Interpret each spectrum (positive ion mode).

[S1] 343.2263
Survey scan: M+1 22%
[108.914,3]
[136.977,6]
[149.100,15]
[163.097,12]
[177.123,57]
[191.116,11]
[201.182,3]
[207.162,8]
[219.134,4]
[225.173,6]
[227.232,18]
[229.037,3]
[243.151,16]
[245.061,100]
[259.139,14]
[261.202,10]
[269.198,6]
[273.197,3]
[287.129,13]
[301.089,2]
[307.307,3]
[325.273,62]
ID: Tentative composition C22H31O3+. This scan alone may not settle the call. Some main peaks are unassigned, so the spectrum may be mixed. tR 5061 s. Energy setting: 35.

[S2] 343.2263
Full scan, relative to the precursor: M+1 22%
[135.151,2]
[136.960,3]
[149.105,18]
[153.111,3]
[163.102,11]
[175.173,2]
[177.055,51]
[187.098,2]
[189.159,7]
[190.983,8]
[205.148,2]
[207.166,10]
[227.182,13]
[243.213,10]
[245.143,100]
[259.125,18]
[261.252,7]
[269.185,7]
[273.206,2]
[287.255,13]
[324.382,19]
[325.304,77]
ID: Tentative composition C22H31O3+. This scan alone may not settle the call. Some main peaks are unassigned, so the spectrum may be mixed. tR 5063 s. Energy setting: 35.

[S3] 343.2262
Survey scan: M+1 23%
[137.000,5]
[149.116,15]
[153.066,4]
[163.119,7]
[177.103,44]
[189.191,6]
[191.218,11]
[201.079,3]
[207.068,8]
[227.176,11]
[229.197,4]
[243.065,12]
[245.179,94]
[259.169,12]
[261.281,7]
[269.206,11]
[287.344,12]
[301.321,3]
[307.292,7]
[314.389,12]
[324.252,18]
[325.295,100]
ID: Tentative composition C22H31O3+. This scan alone may not settle the call. Some main peaks are unassigned, so the spectrum may be mixed. tR 5065 s. Energy setting: 35.

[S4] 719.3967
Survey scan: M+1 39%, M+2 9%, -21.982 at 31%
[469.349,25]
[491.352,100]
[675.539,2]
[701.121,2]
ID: Unknown. tR 5066 s. Energy setting: 35.

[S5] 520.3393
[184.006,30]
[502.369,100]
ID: Tentative composition C26H51NO7P+. This scan alone may not settle the call. Some main peaks are unassigned, so the spectrum may be mixed. The spectrum may be mixed. tR 5066 s. Energy setting: 35.

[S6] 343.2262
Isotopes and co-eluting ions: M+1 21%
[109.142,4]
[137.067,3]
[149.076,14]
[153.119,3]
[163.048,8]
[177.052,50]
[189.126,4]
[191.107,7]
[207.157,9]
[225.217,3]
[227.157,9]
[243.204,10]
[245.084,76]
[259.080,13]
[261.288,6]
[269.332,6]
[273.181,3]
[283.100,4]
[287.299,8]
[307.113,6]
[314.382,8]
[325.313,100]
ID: Tentative composition C22H31O3+. This scan alone may not settle the call. Some main peaks are unassigned, so the spectrum may be mixed. tR 5067 s. Energy setting: 35.

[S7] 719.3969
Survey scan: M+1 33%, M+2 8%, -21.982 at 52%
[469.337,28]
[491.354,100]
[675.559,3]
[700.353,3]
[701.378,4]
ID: Unknown. tR 5068 s. Energy setting: 35.

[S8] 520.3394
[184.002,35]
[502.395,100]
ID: Tentative composition C26H51NO7P+. Some main peaks are unassigned, so the spectrum may be mixed. The spectrum may be mixed. tR 5068 s. Energy setting: 35.

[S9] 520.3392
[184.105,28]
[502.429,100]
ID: Tentative composition C26H51NO7P+. This scan alone may not settle the call. Some main peaks are unassigned, so the spectrum may be mixed. The spectrum may be mixed. tR 5070 s. Energy setting: 35.

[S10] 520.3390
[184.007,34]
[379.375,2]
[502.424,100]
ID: Tentative composition C26H51NO7P+. Some main peaks are unassigned, so the spectrum may be mixed. The spectrum may be mixed. tR 5075 s. Energy setting: 35.

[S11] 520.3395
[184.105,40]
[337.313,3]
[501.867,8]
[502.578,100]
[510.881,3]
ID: Tentative composition C26H51NO7P+. This scan alone may not settle the call. Some main peaks are unassigned, so the spectrum may be mixed. The spectrum may be mixed. tR 5077 s. Energy setting: 35.

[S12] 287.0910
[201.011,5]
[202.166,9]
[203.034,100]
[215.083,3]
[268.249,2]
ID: Ranked ion formulas (unconfirmed): C16H15O5+, score 0.66. The first would be C16H14O5 as [M+H]+. tR 5078 s. Energy setting: 35.

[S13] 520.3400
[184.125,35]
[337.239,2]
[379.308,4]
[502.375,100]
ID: Tentative composition C26H51NO7P+. This scan alone may not settle the call. Some main peaks are unassigned, so the spectrum may be mixed. The spectrum may be mixed. tR 5080 s. Energy setting: 35.

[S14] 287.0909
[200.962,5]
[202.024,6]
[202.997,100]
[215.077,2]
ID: Ranked ion formulas (unconfirmed): C16H15O5+, score 0.60. The first would be C16H14O5 as [M+H]+. tR 5080 s. Energy setting: 35.

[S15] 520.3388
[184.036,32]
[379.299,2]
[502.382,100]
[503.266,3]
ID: Tentative composition C26H51NO7P+. This scan alone may not settle the call. Some main peaks are unassigned, so the spectrum may be mixed. The spectrum may be mixed. tR 5082 s. Energy setting: 35.

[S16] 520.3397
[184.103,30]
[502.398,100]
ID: Tentative composition C26H51NO7P+. This scan alone may not settle the call. Some main peaks are unassigned, so the spectrum may be mixed. The spectrum may be mixed. tR 5085 s. Energy setting: 35.

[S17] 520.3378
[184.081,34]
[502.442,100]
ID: Tentative composition C26H51NO7P+. This scan alone may not settle the call. Some main peaks are unassigned, so the spectrum may be mixed. The spectrum may be mixed. tR 5085 s. Energy setting: 35.

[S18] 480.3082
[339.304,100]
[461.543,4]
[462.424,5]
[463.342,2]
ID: Tentative composition C23H47NO7P+. Confidence 0.52. The spectrum may be mixed. tR 5086 s. Energy setting: 35.

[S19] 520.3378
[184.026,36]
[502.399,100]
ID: Tentative composition C26H51NO7P+. This scan alone may not settle the call. Some main peaks are unassigned, so the spectrum may be mixed. The spectrum may be mixed. tR 5088 s. Energy setting: 35.

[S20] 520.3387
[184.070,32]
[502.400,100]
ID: Tentative composition C26H51NO7P+. Some main peaks are unassigned, so the spectrum may be mixed. The spectrum may be mixed. tR 5089 s. Energy setting: 35.

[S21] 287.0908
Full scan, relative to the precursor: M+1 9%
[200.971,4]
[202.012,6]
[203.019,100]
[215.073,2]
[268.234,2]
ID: Tentative composition C16H15O5+. This scan alone may not settle the call. Some main peaks are unassigned, so the spectrum may be mixed. tR 5090 s. Energy setting: 35.

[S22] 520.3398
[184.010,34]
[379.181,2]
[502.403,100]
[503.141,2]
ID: Tentative composition C26H51NO7P+. This scan alone may not settle the call. Some main peaks are unassigned, so the spectrum may be mixed. The spectrum may be mixed. tR 5092 s. Energy setting: 35.

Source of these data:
Listed for the study as a whole: Petroselinum crispum, blank sample
Mass spectrometer: LTQ-FT (Thermo Fisher Scientific)
Sample: organism: Petroselinum crispum; tissue: shoot; cultivar: Paramount; treatment: cultivation shelf grown
Dataset: LC-MS analysis of parsley
